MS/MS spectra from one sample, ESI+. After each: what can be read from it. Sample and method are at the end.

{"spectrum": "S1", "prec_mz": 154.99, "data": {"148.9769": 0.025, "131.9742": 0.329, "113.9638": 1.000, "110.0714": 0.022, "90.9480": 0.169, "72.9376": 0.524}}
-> Reads as inorganic or metal-containing ion. Confidence 0.80. Observed at 262 s.

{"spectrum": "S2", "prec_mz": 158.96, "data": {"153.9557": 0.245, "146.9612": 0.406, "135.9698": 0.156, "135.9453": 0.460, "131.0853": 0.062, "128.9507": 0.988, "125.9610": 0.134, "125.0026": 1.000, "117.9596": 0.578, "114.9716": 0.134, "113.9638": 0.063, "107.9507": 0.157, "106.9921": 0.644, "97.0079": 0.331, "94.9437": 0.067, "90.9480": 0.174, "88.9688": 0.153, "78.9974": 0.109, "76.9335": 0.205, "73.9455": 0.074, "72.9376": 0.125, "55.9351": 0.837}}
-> Reads as inorganic or metal-containing ion. Confidence 0.80. Observed at 265 s.

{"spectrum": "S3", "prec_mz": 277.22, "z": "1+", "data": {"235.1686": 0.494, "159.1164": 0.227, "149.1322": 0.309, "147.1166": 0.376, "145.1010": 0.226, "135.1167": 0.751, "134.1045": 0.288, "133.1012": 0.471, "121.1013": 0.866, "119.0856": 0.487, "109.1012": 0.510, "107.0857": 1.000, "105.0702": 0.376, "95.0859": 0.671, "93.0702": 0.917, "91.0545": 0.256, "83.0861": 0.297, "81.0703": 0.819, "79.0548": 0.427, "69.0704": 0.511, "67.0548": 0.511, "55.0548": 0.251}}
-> By mass alone: 69.0704 C5H9+, 67.0548 C5H7+, 55.0548 C4H7+. No formula scored well. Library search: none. Observed at 265 s.

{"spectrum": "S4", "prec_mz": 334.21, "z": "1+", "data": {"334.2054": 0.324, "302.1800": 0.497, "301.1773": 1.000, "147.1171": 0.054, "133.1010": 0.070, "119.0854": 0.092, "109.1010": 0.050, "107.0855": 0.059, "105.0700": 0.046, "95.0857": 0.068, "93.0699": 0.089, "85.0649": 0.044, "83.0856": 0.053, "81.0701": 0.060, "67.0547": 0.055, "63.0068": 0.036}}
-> By mass alone: 147.1171 C11H15+, 119.0854 C9H11+, 109.1010 C8H13+, 107.0855 C8H11+, 95.0857 C7H11+, 93.0699 C7H9+, 83.0856 C6H11+, 81.0701 C6H9+, 67.0547 C5H7+. No formula scored well. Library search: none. Observed at 265 s.

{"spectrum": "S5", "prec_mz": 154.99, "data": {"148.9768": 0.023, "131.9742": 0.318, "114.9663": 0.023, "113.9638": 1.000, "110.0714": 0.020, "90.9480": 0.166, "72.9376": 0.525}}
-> Reads as inorganic or metal-containing ion. Confidence 0.80. Observed at 266 s.

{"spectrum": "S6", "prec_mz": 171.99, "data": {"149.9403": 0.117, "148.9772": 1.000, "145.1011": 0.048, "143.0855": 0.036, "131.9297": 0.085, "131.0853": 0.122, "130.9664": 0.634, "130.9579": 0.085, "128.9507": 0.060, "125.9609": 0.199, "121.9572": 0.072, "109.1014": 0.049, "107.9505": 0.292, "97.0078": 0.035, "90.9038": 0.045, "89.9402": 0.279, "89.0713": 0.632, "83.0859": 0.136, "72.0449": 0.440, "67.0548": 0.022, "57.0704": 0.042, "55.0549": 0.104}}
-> Reads as inorganic or metal-containing ion. Confidence 0.80. Observed at 266 s.

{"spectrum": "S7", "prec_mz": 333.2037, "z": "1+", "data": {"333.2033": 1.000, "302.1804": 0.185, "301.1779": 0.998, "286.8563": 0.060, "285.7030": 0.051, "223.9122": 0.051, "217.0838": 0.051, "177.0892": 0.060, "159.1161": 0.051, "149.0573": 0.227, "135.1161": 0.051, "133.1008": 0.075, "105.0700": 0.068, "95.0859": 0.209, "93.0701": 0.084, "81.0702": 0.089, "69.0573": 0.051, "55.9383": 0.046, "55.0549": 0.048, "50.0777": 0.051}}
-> By mass alone: 105.0700 C8H9+, 95.0859 C7H11+, 93.0701 C7H9+, 81.0702 C6H9+. No formula scored well. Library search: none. Observed at 267 s.

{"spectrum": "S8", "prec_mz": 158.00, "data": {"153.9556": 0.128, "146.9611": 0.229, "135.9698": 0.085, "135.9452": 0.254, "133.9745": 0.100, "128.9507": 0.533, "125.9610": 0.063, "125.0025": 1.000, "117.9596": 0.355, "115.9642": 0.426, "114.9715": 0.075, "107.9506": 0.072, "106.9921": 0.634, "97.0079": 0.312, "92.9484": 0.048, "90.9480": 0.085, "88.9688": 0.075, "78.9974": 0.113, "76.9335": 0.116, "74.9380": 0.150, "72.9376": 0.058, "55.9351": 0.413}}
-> Reads as inorganic or metal-containing ion. Confidence 0.80. Observed at 268 s.

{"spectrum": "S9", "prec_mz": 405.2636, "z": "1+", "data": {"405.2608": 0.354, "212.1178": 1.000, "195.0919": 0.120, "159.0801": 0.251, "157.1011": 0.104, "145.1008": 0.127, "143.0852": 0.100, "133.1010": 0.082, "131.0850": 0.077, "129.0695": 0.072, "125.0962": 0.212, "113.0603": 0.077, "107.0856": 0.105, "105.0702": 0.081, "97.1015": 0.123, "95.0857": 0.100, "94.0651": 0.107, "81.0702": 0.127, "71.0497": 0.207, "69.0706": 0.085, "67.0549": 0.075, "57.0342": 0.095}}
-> By mass alone: 157.1011 C12H13+, 145.1008 C11H13+, 143.0852 C11H11+, 131.0850 C10H11+, 129.0695 C10H9+, 125.0962 C8H13O+, 113.0603 C6H9O2+, 107.0856 C8H11+, 105.0702 C8H9+, 97.1015 C7H13+, 95.0857 C7H11+, 94.0651 C6H8N+, 81.0702 C6H9+, 71.0497 C4H7O+, 69.0706 C5H9+, 67.0549 C5H7+, 57.0342 C3H5O+. No formula scored well. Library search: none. Observed at 268 s.

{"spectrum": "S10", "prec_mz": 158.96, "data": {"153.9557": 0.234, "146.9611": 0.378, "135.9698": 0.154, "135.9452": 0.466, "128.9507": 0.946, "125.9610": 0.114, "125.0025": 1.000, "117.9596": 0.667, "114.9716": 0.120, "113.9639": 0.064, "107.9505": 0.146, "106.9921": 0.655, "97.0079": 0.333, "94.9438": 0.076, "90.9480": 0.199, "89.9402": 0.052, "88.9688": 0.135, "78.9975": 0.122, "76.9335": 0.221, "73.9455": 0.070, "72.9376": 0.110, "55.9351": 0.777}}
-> Probably not a sample metabolite as such: calcium adduct ion, CaC4H2NO2Na+. Confidence 0.69. Observed at 268 s.

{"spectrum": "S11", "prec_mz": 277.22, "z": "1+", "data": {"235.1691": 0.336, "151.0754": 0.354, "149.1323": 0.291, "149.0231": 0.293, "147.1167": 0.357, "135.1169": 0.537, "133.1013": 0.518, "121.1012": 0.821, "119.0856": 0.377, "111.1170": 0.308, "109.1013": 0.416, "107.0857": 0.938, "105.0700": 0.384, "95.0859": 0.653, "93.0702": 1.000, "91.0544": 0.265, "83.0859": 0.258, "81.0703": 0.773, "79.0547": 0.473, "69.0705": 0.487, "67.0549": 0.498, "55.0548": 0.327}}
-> By mass alone: 69.0705 C5H9+, 67.0549 C5H7+, 55.0548 C4H7+. No formula scored well. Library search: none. Observed at 268 s.

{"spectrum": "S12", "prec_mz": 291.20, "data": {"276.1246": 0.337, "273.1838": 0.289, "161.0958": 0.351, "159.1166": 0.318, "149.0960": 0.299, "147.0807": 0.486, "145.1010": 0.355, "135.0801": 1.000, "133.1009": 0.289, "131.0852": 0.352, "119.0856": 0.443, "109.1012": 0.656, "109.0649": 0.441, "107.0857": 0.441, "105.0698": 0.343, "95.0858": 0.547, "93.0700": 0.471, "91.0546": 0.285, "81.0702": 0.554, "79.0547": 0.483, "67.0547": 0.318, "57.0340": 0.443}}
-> By mass alone: 91.0546 C7H7+, 81.0702 C6H9+, 79.0547 C6H7+, 67.0547 C5H7+, 57.0340 C3H5O+. Often a marker: 91.0546 (benzyl or tropylium); isomers are possible. No formula scored well. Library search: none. Observed at 269 s.

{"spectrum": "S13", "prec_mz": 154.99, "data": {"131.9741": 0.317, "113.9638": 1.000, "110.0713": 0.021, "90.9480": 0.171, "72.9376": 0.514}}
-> Reads as inorganic or metal-containing ion. Confidence 0.80. Observed at 269 s.

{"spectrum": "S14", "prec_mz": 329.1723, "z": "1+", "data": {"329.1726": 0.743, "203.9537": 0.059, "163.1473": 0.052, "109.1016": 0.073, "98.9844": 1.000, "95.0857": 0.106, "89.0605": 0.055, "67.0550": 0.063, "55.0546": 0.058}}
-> By mass alone: 109.1016 C8H13+, 95.0857 C7H11+, 55.0546 C4H7+. No formula scored well. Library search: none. Observed at 269 s.

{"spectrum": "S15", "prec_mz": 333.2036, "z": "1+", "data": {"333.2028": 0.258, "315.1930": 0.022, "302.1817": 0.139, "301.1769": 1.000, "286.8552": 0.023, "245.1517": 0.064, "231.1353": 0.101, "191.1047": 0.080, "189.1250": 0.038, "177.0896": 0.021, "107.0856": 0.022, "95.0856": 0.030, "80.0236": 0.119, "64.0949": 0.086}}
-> No formula scored well. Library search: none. Observed at 270 s.

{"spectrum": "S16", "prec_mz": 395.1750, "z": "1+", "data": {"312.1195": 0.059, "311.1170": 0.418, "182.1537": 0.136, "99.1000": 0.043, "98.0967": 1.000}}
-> By mass alone: 98.0967 C6H12N+. No formula scored well. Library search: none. Observed at 270 s.

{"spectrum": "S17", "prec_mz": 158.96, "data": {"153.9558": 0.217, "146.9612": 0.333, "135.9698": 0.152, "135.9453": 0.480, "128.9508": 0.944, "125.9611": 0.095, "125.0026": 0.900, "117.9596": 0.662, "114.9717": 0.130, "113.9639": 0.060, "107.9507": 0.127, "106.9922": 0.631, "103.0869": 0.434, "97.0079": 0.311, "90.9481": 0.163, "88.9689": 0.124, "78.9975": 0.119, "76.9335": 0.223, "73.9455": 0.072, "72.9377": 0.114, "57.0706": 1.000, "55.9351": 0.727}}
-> Reads as inorganic or metal-containing ion. Confidence 0.80. Observed at 272 s.

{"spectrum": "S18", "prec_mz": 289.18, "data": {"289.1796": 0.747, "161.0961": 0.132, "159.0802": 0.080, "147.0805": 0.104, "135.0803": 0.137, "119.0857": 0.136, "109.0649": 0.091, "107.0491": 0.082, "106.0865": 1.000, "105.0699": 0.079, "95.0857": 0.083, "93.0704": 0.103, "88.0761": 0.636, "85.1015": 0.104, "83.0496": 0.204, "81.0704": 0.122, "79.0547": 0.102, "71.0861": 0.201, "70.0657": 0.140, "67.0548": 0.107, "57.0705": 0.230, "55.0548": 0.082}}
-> By mass alone: 119.0857 C9H11+, 109.0649 C7H9O+, 107.0491 C7H7O+, 105.0699 C8H9+, 95.0857 C7H11+, 93.0704 C7H9+, 88.0761 C4H10NO+, 85.1015 C6H13+, 83.0496 C5H7O+, 81.0704 C6H9+, 79.0547 C6H7+, 71.0861 C5H11+, 70.0657 C4H8N+, 67.0548 C5H7+, 57.0705 C4H9+, 55.0548 C4H7+. No formula scored well. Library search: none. Observed at 272 s.

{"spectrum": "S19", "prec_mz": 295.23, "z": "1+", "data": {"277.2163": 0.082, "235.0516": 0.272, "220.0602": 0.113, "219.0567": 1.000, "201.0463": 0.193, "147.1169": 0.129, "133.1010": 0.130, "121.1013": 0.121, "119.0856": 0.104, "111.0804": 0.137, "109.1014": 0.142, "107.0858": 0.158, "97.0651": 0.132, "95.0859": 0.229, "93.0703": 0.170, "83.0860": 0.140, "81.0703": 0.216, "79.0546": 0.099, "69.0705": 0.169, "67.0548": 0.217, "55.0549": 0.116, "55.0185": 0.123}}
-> By mass alone: 95.0859 C7H11+, 93.0703 C7H9+, 83.0860 C6H11+, 81.0703 C6H9+, 79.0546 C6H7+, 69.0705 C5H9+, 67.0548 C5H7+, 55.0549 C4H7+, 55.0185 C3H3O+. No formula scored well. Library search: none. Observed at 272 s.

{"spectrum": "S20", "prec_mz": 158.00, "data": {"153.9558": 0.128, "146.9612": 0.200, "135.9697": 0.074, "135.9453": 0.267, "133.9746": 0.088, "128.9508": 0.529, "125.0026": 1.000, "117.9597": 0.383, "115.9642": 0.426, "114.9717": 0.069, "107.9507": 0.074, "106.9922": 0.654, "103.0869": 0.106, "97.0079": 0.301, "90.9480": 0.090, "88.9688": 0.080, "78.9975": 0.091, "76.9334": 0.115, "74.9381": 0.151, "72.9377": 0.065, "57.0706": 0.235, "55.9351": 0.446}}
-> Reads as inorganic or metal-containing ion. Confidence 0.80. Observed at 273 s.

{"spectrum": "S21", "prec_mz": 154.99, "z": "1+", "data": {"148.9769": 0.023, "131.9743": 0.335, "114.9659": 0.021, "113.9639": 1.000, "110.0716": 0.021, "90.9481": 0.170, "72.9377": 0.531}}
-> Reads as inorganic or metal-containing ion. Confidence 0.80. Observed at 273 s.

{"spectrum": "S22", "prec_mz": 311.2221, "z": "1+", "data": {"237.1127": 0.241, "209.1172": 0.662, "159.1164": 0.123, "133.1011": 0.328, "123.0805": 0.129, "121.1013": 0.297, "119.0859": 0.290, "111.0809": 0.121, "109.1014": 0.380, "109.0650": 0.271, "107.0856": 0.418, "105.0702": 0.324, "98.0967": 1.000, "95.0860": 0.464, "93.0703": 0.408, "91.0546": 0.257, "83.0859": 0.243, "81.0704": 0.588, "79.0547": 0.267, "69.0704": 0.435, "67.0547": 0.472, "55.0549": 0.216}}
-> By mass alone: 123.0805 C8H11O+, 119.0859 C9H11+, 111.0809 C7H11O+, 109.1014 C8H13+, 109.0650 C7H9O+, 107.0856 C8H11+, 105.0702 C8H9+, 98.0967 C6H12N+, 95.0860 C7H11+, 93.0703 C7H9+, 91.0546 C7H7+, 83.0859 C6H11+, 81.0704 C6H9+, 79.0547 C6H7+, 69.0704 C5H9+, 67.0547 C5H7+, 55.0549 C4H7+. Often a marker: 91.0546 (benzyl or tropylium); isomers are possible. No formula scored well. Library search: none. Observed at 275 s.

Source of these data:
Source: Euphorbiaceae
Acquired on: Q-Exactive Plus
Preparation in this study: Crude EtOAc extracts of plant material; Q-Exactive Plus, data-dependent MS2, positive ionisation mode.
Method: Q-Exactive Plus, ddMS2, positive mode
Setting: New Caledonia
Material: plant crude extract
Extract: ethyl acetate
Project: New Caledonian Euphorbiaceae part1
Accession: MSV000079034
